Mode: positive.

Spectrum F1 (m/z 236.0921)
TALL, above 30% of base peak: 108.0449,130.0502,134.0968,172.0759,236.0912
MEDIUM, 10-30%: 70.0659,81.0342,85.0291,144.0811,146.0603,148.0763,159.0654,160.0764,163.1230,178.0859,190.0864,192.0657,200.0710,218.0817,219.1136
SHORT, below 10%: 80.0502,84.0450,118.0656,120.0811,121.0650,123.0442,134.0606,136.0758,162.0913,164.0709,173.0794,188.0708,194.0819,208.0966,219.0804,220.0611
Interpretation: Losses from the precursor: H2O to 218.0817, 2 H2O to 200.0710, CH2O2 to 190.0864, CH2O2 + H2O to 172.0759. By mass alone: 146.0603 C9H8NO+, 144.0811 C10H10N+, 134.0968 C9H12N+, 130.0502 C5H8NO3+, 123.0442 C7H7O2+, 121.0650 C8H9O+, 120.0811 C8H10N+, 118.0656 C8H8N+, 108.0449 C6H6NO+, 85.0291 C4H5O2+, 84.0450 C4H6NO+, 81.0342 C5H5O+, 80.0502 C5H6N+, 70.0659 C4H8N+. No confident formula. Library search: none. tR 131 s.

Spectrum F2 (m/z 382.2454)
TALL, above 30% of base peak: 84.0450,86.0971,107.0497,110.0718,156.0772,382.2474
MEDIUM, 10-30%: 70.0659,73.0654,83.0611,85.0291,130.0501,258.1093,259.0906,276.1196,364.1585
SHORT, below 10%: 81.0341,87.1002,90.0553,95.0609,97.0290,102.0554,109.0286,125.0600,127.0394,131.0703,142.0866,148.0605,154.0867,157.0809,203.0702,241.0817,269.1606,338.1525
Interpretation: By mass alone: 156.0772 C6H10N3O2+, 154.0867 C8H12NO2+, 142.0866 C7H12NO2+, 130.0501 C5H8NO3+, 125.0600 C7H9O2+, 110.0718 C5H8N3+, 107.0497 C7H7O+, 86.0971 C5H12N+, 85.0291 C4H5O2+, 84.0450 C4H6NO+, 83.0611 C4H7N2+, 73.0654 C4H9O+. Commonly read as 110.0718 (histidine immonium), 86.0971 (leucine or isoleucine immonium), 84.0450 (glutamate or glutamine fragment), though other structures fit. Tentative formulas, best first: C18H32N5O4+, score 0.44. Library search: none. tR 131 s.

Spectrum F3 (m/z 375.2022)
TALL, above 30% of base peak: 107.0497 [C7H7O+],110.0718 [C5H8N3+],156.0771 [C6H10N3O2+],375.2044 [precursor]
MEDIUM, 10-30%: 86.0970 [C5H12N+],251.1504 [C12H19N4O2+],262.1189 [C13H16N3O3+],269.1617 [C12H21N4O3+]
SHORT, below 10%: 70.0658 [C4H8N+],72.0814,84.0815 [C5H10N+],108.0529,137.0599 [C8H9O2+],157.0810,166.0614 [C7H8N3O2+],214.1079 [C10H16NO4+],218.0817,244.1088 [C13H14N3O2+],286.1198 [C15H16N3O3+],358.1492
Interpretation: Ion formula probably C19H27N4O4+. tR 132 s.

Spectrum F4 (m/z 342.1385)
TALL, above 30% of base peak: 70.0659,85.0290 [C4H5O2+],127.0394 [C6H7O3+],145.0497 [C6H9O4+],163.0605 [C6H11O5+]
MEDIUM, 10-30%: 69.0343 [C4H5O+],81.0340 [C5H5O+],87.0445 [C4H7O2+],97.0290 [C5H5O2+],103.0395 [C4H7O3+],107.0498 [C7H7O+],116.0708,121.0651 [C8H9O+],150.0914 [C9H12NO+],154.0865 [C8H12NO2+],235.0948,236.1026,295.1663,324.1440
SHORT, below 10%: 61.0291 [C2H5O2+],84.0450,84.0813,86.0325,86.0606,91.0396 [C3H7O3+],99.0444 [C5H7O2+],99.0807 [C6H11O+],109.0289 [C6H5O2+],140.0704,178.0510 [C9H8NO3+],181.0975,198.1125 [C10H16NO3+],200.0915,306.1206 [C12H20NO8+],325.1115,325.1786
Interpretation: Ion formula probably C12H24NO10+. This scan alone may not settle the call. tR 133 s.

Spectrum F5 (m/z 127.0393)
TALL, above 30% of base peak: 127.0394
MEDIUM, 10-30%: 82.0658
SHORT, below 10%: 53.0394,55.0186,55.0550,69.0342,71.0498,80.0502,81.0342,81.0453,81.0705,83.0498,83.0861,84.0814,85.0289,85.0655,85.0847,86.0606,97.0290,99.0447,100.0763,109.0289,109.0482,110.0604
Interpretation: Losses from the precursor: H2O to 109.0289, CO to 99.0447, C2H2O to 85.0289, CH2O2 to 81.0342. By mass alone: 109.0289 C6H5O2+, 99.0447 C5H7O2+, 97.0290 C5H5O2+, 85.0289 C4H5O2+, 83.0498 C5H7O+, 81.0453 C4H5N2+, 81.0342 C5H5O+, 71.0498 C4H7O+, 69.0342 C4H5O+. No confident formula. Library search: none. tR 133 s.

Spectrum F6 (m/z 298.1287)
TALL, above 30% of base peak: 120.0811 [C8H10N+],130.9391,262.1078 [C14H16NO4+],280.1181,298.1298 [precursor]
MEDIUM, 10-30%: 70.0660 [C4H8N+],84.0812 [C5H10N+],91.0547 [C7H7+],107.0494 [C7H7O+],121.0649 [C8H9O+],137.0599 [C8H9O2+],149.1076,152.0709 [C8H10NO2+],154.0864 [C8H12NO2+],156.0805 [C11H10N+],163.0390 [C9H7O3+],165.0554 [C9H9O3+],166.0863 [C9H12NO2+],174.0913 [C11H12NO+],187.0019,194.0814 [C10H12NO3+],207.0653 [C11H11O4+],208.1540,216.1021 [C13H14NO2+],220.0968 [C12H14NO3+],234.1133 [C13H16NO3+],239.1397,254.1402 [C13H20NO4+],281.1181,281.1506
SHORT, below 10%: 87.0446 [C4H7O2+],97.0286 [C5H5O2+],116.0709 [C5H10NO2+],127.0392 [C6H7O3+],131.0491 [C9H7O+],136.0760 [C8H10NO+]
Interpretation: C14H20NO6+; most likely C14H19NO6 as [M+H]+. No structure assigned. tR 135 s.

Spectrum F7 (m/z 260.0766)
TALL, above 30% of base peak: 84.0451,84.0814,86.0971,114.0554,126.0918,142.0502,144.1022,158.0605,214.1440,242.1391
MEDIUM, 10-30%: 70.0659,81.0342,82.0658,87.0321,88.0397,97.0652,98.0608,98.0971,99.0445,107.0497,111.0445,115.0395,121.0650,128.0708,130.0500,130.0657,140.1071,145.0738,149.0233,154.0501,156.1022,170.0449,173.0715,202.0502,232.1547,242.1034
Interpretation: Losses from the precursor: C6H8O6 to 84.0451. By mass alone: 156.1022 C8H14NO2+, 154.0501 C7H8NO3+, 142.0502 C6H8NO3+, 130.0500 C5H8NO3+, 128.0708 C6H10NO2+, 126.0918 C7H12NO+, 115.0395 C5H7O3+, 114.0554 C5H8NO2+, 111.0445 C6H7O2+, 99.0445 C5H7O2+, 98.0971 C6H12N+, 98.0608 C5H8NO+, 97.0652 C6H9O+, 88.0397 C3H6NO2+, 86.0971 C5H12N+, 84.0814 C5H10N+, 84.0451 C4H6NO+, 82.0658 C5H8N+, 81.0342 C5H5O+, 70.0659 C4H8N+. Commonly read as 86.0971 (leucine or isoleucine immonium), 84.0814 (lysine or pipecolate immonium), 84.0451 (glutamate or glutamine fragment), though other structures fit. No confident formula. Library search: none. tR 135 s.

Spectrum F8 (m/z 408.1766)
TALL, above 30% of base peak: 107.0497 [C7H7O+],122.0718 [C6H8N3+],137.0600 [C8H9O2+],140.0821 [C6H10N3O+],211.0967 [C11H15O4+],302.1352 [C12H20N3O6+],408.1786 [precursor]
MEDIUM, 10-30%: 85.0290 [C4H5O2+],303.1359
SHORT, below 10%: 69.0342 [C4H5O+],70.0659 [C4H8N+],81.0341 [C5H5O+],81.0453 [C4H5N2+],84.0451 [C4H6NO+],84.0815 [C5H10N+],97.0292 [C5H5O2+],102.0554 [C4H8NO2+],108.0531,109.0287 [C6H5O2+],110.0719 [C5H8N3+],127.0395 [C6H7O3+],138.0638,140.1060,141.0854,154.0865 [C8H12NO2+],187.0604 [C8H11O5+],197.1299 [C10H17N2O2+],212.1010,272.0887 [C10H14N3O6+]
Interpretation: Ion formula probably C19H26N3O7+. Another ion of the same compound would help confirm this. tR 135 s.

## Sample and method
Organism: Cyrtopodium glutiniferum
Instrument: Q Exactive Plus
Preparation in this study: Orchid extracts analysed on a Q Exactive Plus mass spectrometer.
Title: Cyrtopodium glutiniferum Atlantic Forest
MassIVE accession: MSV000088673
